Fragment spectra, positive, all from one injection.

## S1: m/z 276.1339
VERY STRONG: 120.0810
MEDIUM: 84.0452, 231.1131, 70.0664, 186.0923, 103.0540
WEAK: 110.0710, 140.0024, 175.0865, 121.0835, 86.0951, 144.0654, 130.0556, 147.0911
Likely formula C14H17N3O3 ([M+H]+, ion C14H18N3O3+). Class: Carboxylic acids and derivatives. Elutes at 1.6 min.
Assigned peaks: m/z 84.0452 C4H6NO+; m/z 103.0540 C8H7+; m/z 110.0710 C5H8N3+; m/z 120.0810 C8H10N+; m/z 144.0654 C6H10NO3+; m/z 147.0911 C9H11N2+; m/z 175.0865 C10H11N2O+; m/z 186.0923 C12H12NO+ loss of C2H6N2O2; m/z 231.1131 C13H15N2O2+ loss of CH3NO

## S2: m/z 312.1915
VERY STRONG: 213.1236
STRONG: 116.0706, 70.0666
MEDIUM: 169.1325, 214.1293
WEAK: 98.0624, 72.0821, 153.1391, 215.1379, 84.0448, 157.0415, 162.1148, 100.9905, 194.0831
Likely Val-pro-pro, CC(C)C(N)C(=O)N1CCCC1C(=O)N1CCCC1C(=O)O or a close isomer (C15H25N3O4, [M+H]+). Class: Polypeptides. This scan alone may not settle the call. Elutes at 1.5 min.
Candidates for C15H25N3O4 [M+H]+, with the chance of each: Val-pro-pro, CC(C)C(N)C(=O)N1CCCC1C(=O)N1CCCC1C(=O)O (78%); none of these (22%)
Assigned peaks: m/z 84.0448 C4H6NO+; m/z 116.0706 C5H10NO2+; m/z 153.1391 C9H17N2+; m/z 213.1236 C10H17N2O3+ loss of C5H9NO

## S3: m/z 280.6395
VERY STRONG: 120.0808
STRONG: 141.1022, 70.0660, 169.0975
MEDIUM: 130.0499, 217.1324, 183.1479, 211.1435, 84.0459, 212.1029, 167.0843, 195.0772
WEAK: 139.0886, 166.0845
Unknown. Elutes at 2.4 min.

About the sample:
Organism or sample type: Pseudomonas aeruginosa
Instrument: maXis
Sample: method: Bruker maXis LC-MS/MS; strain: PA14
Title: MIMB Feature Based Molecular Networking for Metabolite Annotation Sample Data
Tags: Pseudomonas aeruginosa
Repository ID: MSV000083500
